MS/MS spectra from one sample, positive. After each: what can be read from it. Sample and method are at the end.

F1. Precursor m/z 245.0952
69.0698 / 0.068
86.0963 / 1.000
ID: Likely formula C10H16N2O3S ([M+H]+, ion C10H17N2O3S+). Likely class: Carboxylic acids and derivatives. The spectrum may be mixed. RT 2.0 min. Energy setting: 50.
Fragment ions: 69.0698 C5H9+; 86.0963 C5H12N+
Ranked candidates for C10H16N2O3S [M+H]+: Cyclo(L-Pro-OMet), C[S+]([O-])CCC1NC(=O)C2CCCN2C1=O (0.15); none of these (0.85)

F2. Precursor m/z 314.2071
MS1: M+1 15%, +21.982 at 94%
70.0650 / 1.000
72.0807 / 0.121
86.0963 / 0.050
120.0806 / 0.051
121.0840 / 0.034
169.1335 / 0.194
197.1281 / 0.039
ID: Tentatively Pro-Val-Val, CC(C)C(NC(=O)C(NC(=O)C1CCCN1)C(C)C)C(=O)O or a related isomer (C15H27N3O4, [M+H]+). RT 2.0 min. Energy setting: 50.
Fragment ions: 70.0650 C4H8N+; 72.0807 C4H10N+; 86.0963 C5H12N+; 120.0806 C8H10N+; 169.1335 C9H17N2O+
Ranked candidates for C15H27N3O4 [M+H]+: Pro-Val-Val, CC(C)C(NC(=O)C(NC(=O)C1CCCN1)C(C)C)C(=O)O (0.67); none of these (0.33)

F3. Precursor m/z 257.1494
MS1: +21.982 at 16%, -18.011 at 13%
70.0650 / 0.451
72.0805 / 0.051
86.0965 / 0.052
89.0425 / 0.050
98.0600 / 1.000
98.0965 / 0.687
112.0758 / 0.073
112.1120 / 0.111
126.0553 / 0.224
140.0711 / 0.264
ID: Likely formula C12H20N2O4 ([M+H]+, ion C12H21N2O4+). Likely class: Carboxylic acids and derivatives. RT 2.0 min. Energy setting: 50.
Fragment ions: 70.0650 C4H8N+; 72.0805 C4H10N+; 86.0965 C5H12N+; 98.0600 C5H8NO+; 98.0965 C6H12N+; 112.0758 C6H10NO+; 112.1120 C7H14N+; 126.0553 C6H8NO2+; 140.0711 C7H10NO2+
Ranked candidates for C12H20N2O4 [M+H]+: CCC(C)C(NC(=O)CN1CCCC1=O)C(=O)O (0.10); CC(C)CC(NC(=O)C1CCCN1C=O)C(=O)O (in silico) (0.06); CCC(C)C(NC(=O)C1CCCN1C=O)C(=O)O (in silico) (0.05); CC(C)CC(NC(=O)CN1CCCC1=O)C(=O)O (0.03); none of these (0.76)

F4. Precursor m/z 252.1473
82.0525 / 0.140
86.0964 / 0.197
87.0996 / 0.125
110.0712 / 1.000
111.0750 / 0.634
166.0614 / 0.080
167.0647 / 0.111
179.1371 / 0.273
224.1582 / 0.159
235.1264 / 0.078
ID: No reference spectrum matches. Formula: undetermined. Fragments with one fitting formula: 110.0712 C5H8N3+, 86.0964 C5H12N+. The spectrum may be mixed. RT 2.0 min. Energy setting: 50.

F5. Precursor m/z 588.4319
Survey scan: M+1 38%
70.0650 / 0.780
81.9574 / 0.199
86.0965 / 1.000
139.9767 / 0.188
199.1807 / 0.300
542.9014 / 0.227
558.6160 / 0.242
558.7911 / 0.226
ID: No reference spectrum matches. Formula: undetermined. Fragments with one fitting formula: 86.0965 C5H12N+, 70.0650 C4H8N+. RT 2.0 min. Energy setting: 50.

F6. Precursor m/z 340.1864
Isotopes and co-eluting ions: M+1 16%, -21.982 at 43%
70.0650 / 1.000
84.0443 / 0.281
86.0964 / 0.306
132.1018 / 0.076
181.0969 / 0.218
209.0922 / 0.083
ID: Tentatively CCC(C)C(NC(=O)C1CCC(=O)N1)C(=O)N1CCCC1C(=O)O or a related isomer (C16H25N3O5, [M+H]+). RT 2.0 min. Energy setting: 50.
Fragment ions: 70.0650 C4H8N+; 84.0443 C4H6NO+; 86.0964 C5H12N+; 132.1018 C6H14NO2+; 181.0969 C9H13N2O2+; 209.0922 C10H13N2O3+
Ranked candidates for C16H25N3O5 [M+H]+: CCC(C)C(NC(=O)C1CCC(=O)N1)C(=O)N1CCCC1C(=O)O (0.06); CC(C)CC(NC(=O)C1CCCN1C(=O)C1CCC(=O)N1)C(=O)O (in silico) (0.03); CCC(C)C(NC(=O)C1CCCN1C(=O)C1CCC(=O)N1)C(=O)O (in silico) (0.03); none of these (0.88)

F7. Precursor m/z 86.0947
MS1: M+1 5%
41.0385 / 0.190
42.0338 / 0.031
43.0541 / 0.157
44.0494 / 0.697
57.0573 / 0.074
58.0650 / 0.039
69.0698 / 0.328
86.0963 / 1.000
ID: Likely formula C5H11N ([M+H]+, ion C5H12N+). RT 2.0 min. Energy setting: 50.
Fragment ions: 41.0385 C3H5+ loss of C2H7N; 42.0338 C2H4N+ loss of C3H8; 43.0541 C3H7+ loss of C2H5N; 44.0494 C2H6N+ loss of C3H6; 58.0650 C3H8N+ loss of C2H4; 69.0698 C5H9+ loss of NH3; 86.0963 precursor
Ranked candidates for C5H11N [M+H]+: Piperidine, C1CCNCC1 (0.11); none of these (0.89)

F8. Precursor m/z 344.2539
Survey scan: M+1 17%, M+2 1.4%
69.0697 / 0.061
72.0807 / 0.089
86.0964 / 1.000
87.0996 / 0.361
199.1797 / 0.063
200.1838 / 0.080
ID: Tentatively Leu-Ile-Val, CCC(C)C(NC(=O)C(N)CC(C)C)C(=O)NC(C(=O)O)C(C)C or a related isomer (C17H33N3O4, [M+H]+). RT 2.0 min. Energy setting: 50.
Fragment ions: 69.0697 C5H9+; 72.0807 C4H10N+; 86.0964 C5H12N+; 199.1797 C11H23N2O+
Ranked candidates for C17H33N3O4 [M+H]+: Ile-Ile-Val, CCC(C)C(N)C(=O)NC(C(=O)NC(C(=O)O)C(C)C)C(C)CC (0.08); Leu-Ile-Val, CCC(C)C(NC(=O)C(N)CC(C)C)C(=O)NC(C(=O)O)C(C)C (0.07); Ile-Leu-Val, CCC(C)C(N)C(=O)NC(CC(C)C)C(=O)NC(C(=O)O)C(C)C (0.06); Leu-Leu-Val, CC(C)CC(N)C(=O)NC(CC(C)C)C(=O)NC(C(=O)O)C(C)C (0.04); none of these (0.75)

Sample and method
Species: Escherichia coli
Instrument: Thermo Orbitrap Exploris 240
Sample: strain: clinical isolate; time: 2 h; material: culture supernatant; dose: 4x MIC
Title: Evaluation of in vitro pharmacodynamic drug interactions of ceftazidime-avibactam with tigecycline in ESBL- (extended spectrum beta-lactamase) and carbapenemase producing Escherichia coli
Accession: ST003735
